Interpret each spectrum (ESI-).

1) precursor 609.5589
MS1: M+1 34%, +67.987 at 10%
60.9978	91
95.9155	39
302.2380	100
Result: The ion is C37H73N2O4-. This ion alone may not settle the call. Retention time: 696 s.

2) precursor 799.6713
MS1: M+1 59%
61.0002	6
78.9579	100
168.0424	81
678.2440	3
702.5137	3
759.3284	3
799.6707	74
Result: Tentative composition C46H92N2O6P-. Retention time: 752 s.

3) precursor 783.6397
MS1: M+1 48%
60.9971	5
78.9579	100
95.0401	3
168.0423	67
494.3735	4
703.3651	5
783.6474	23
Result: Tentative composition C45H88N2O6P-. Retention time: 698 s.

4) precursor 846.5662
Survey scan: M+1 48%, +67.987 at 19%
59.0127	19
60.9978	16
71.0121	9	CH4NaO2-
78.9582	19
89.0237	12
140.0110	10
303.2332	100	C20H31O2-
321.9339	9
703.3149	10
801.0326	10
Result: Probably PE O-40:5, C45H82NO7P, as [M-H+HCOONa]-. This ion alone may not settle the call. Confidence 0.86. Retention time: 699 s.

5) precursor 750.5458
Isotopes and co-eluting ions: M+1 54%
59.0126	9
61.0032	10
78.9576	11
140.0115	6	C2H7NO4P-
259.2432	6	C19H31-
303.2328	100	C20H31O2-
434.3854	5
446.3004	8
464.3112	8
711.8802	6
Result: Probably PE O-38:5, C43H78NO7P, as [M-H]-. A better scan would help confirm this. Confidence 0.85. Retention time: 668 s.

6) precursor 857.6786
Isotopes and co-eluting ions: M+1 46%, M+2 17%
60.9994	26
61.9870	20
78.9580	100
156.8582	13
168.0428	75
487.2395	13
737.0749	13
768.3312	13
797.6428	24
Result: Tentative composition C48H94N2O8P-. This ion alone may not settle the call. Retention time: 700 s.

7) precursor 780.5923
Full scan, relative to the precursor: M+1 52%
59.0126	6
60.9969	7
78.9577	9
87.9181	4
331.2643	100	C22H35O2-
405.2693	4
448.3242	4
466.3293	11
642.3051	4
780.5886	5	C45H83NO7P- (precursor)
Result: Likely formula C45H84NO7P ([M-H]-, ion C45H83NO7P-). Likely class: Glycerophospholipids. A better scan would help confirm this. Confidence 0.90. Retention time: 694 s.

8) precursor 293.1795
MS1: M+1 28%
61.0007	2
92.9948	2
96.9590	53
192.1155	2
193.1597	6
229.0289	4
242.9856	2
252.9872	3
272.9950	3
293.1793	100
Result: Likely formula C14H30O4S ([M-H]-, ion C14H29O4S-). Retention time: 749 s.

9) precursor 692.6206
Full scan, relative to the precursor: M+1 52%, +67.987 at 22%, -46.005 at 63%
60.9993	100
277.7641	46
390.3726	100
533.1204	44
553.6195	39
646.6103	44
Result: Tentative composition C43H82NO5-. Much of the strong signal is not assigned to this ion. Retention time: 740 s.

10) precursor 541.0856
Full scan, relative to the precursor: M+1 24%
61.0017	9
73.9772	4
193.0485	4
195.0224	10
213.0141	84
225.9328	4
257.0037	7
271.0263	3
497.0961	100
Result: Mass differences fit CO2 to 497.0961. Retention time: 716 s.

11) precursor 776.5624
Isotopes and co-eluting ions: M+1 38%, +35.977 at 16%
60.9977	34
78.9580	48
176.7856	17
285.2598	31	C21H33-
329.2498	100	C22H33O2-
418.1484	19
464.3168	26	C23H47NO6P-
502.1205	18
548.7424	17
Result: Likely formula C45H80NO7P ([M-H]-, ion C45H79NO7P-). Likely class: Glycerophospholipids. A better scan would help confirm this. Confidence 0.93. Retention time: 673 s.

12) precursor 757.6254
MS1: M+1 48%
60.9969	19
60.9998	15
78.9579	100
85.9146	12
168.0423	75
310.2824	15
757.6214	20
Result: Tentative composition C43H86N2O6P-. Retention time: 702 s.

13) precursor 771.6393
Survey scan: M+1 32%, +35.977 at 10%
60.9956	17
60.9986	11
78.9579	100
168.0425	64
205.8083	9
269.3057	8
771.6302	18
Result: Tentative composition C44H88N2O6P-. A better scan would help confirm this. Retention time: 736 s.

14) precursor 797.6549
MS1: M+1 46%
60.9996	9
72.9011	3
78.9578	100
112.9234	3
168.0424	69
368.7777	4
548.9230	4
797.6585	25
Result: Tentative composition C46H90N2O6P-. Retention time: 722 s.

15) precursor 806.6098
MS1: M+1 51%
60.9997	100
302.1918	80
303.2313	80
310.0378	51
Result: Tentative composition C47H85NO7P-. A better scan would help confirm this. Retention time: 734 s.

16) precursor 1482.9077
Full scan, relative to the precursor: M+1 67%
158.0453	30
302.1877	43	C17H24N3O2-
306.0828	100	C11H16NO9-
390.3518	23
428.8324	25
803.8179	23
926.2650	25
Result: Tentatively CCCCCCCCCCCCCC=CC(O)C(COC1OC(CO)C(OC2OC(CO)C(OC3OC(CO)C(O)C(O)C3NC(C)=O)C(OC3(C(=O)O)CC(O)C(NC(=O)CO)C(C(O)C(O)CO)O3)C2O)C(O)C1O)NC(=O)CCCCCCCCCCCCCCCCCCCCCCC or a related isomer (C73H133N3O27, [M-H]-). A better scan would help confirm this. Confidence 0.51. Retention time: 700 s.
Ranked candidates for C73H133N3O27 [M-H]-: CCCCCCCCCCCCCC=CC(O)C(COC1OC(CO)C(OC2OC(CO)C(OC3OC(CO)C(O)C(O)C3NC(C)=O)C(OC3(C(=O)O)CC(O)C(NC(=O)CO)C(C(O)C(O)CO)O3)C2O)C(O)C1O)NC(=O)CCCCCCCCCCCCCCCCCCCCCCC: 0.14; other: 0.86

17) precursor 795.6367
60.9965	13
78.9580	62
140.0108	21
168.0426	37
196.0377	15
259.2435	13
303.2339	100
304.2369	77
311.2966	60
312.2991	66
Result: Tentative composition C46H88N2O6P-. A better scan would help confirm this. The spectrum may be mixed. Retention time: 681 s.

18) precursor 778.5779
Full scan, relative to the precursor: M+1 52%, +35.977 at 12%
54.9142	15
60.9993	21
255.2336	14	C16H31O2-
257.2048	12
302.2387	23
331.2640	100	C22H35O2-
333.2808	17	C22H37O2-
359.2956	36	C24H39O2-
692.8600	13
767.0074	13
Result: A weak lead: PE O-40:5, C45H82NO7P, [M-H]-. Confidence 0.56. Retention time: 684 s.

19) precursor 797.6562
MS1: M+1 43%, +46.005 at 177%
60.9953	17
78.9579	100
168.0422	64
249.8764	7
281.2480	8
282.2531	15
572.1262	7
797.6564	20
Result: Tentative composition C46H90N2O6P-. Retention time: 700 s.

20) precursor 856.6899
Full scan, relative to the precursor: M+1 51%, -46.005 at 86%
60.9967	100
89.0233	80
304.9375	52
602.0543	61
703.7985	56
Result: Tentative composition C49H94NO10-. Much of the strong signal is not assigned to this ion. Retention time: 746 s.

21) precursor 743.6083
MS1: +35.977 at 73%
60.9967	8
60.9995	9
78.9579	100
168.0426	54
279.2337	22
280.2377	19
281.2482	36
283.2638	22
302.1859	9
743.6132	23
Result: Tentative composition C42H84N2O6P-. This ion alone may not settle the call. Retention time: 683 s.

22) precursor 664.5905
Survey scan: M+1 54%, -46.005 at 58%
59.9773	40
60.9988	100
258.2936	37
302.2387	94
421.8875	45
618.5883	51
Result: Tentative composition C41H78NO5-. Much of the strong signal is not assigned to this ion. Retention time: 719 s.

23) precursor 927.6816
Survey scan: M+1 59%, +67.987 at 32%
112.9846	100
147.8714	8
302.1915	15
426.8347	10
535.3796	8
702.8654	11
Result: The ion is C49H97N2NaO10P-. This ion alone may not settle the call. Retention time: 737 s.

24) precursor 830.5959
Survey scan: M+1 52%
60.9953	17
78.9576	25
174.8834	8
192.0987	8
279.2329	100	C18H31O2-
283.2633	29
302.1933	17	C22H24N-
327.2324	9	C15H36O5P-
Result: Likely formula C44H84NO8P ([M+HCOO]-, ion C45H85NO10P-). Likely class: Glycerophospholipids. A better scan would help confirm this. Confidence 0.92. Retention time: 690 s.

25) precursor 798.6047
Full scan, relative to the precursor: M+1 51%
61.0002	8
78.9579	10
168.0427	10
263.9447	5
279.2337	100	C18H31O2-
281.2490	4	C18H33O2-
283.2630	6
307.2651	15	C20H35O2-
311.2958	43	C20H39O2-
440.4271	4	C31H54N-
Result: Tentative composition C45H85NO8P-. This ion alone may not settle the call. Confidence 0.74. Retention time: 681 s.

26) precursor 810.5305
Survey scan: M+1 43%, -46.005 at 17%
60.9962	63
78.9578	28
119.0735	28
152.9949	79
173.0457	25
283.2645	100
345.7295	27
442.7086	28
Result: Tentative composition C44H77NO10P-. The call may need more than this one scan. Retention time: 734 s.

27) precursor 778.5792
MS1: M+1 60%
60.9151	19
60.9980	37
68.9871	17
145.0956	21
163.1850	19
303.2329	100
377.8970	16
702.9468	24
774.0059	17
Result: The ion is C45H81NO7P-. A better scan would help confirm this. Much of the strong signal is not assigned to this ion. Retention time: 706 s.

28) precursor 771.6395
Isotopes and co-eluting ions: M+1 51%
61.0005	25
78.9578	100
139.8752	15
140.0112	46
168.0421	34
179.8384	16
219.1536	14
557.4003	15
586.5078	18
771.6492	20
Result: Tentative composition C44H88N2O6P-. A better scan would help confirm this. Retention time: 752 s.

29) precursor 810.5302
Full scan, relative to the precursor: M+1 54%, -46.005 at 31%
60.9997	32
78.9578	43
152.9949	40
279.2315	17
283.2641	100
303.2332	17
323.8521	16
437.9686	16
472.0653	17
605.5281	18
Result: The ion is C44H77NO10P-. Retention time: 703 s.

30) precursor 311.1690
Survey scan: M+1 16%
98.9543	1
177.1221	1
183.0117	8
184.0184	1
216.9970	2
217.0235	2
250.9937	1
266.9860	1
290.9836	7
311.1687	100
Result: Likely formula C17H28O3S ([M-H]-, ion C17H27O3S-). Retention time: 752 s.

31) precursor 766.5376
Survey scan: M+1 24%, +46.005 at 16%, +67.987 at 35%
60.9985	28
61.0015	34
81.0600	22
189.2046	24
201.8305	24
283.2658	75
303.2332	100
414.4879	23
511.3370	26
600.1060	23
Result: Likely formula C43H78NO8P ([M-H]-, ion C43H77NO8P-). Retention time: 749 s.

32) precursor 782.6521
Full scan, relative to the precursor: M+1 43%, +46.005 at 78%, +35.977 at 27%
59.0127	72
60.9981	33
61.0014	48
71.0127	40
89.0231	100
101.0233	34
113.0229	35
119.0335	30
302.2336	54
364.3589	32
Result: The ion is C46H88NO8-. Retention time: 727 s.

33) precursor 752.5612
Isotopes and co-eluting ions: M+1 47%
60.9959	9
60.9991	5
78.9577	12
196.0372	6
250.2030	4	C12H28NO4-
302.2360	9	C16H32NO4-
303.2323	7
305.2485	100	C20H33O2-
333.2799	16	C22H37O2-
622.5095	4
Result: Likely formula C43H80NO7P ([M-H]-, ion C43H79NO7P-). Likely class: Glycerophospholipids. Confidence 0.88. Retention time: 679 s.

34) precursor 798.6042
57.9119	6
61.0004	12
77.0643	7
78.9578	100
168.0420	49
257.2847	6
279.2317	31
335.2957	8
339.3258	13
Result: Tentative composition C43H83F3NO8-. This ion alone may not settle the call. The spectrum may be mixed. Retention time: 723 s.

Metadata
Species: Mus musculus
Mass spectrometer: Thermo Q Exactive HF-X Orbitrap
Preparation in this study: Flash-frozen liver crushed, extracted with water/methanol/MTBE with EquiSplash internal standard, reconstituted in IPA; RP C18 BEH LC, positive/negative switching, top 5 DDA on Q Exactive.
Extract: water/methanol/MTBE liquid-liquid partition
Strain: C57BL/6J
Genotype: p53 K316P mutant
Material: liver
Method: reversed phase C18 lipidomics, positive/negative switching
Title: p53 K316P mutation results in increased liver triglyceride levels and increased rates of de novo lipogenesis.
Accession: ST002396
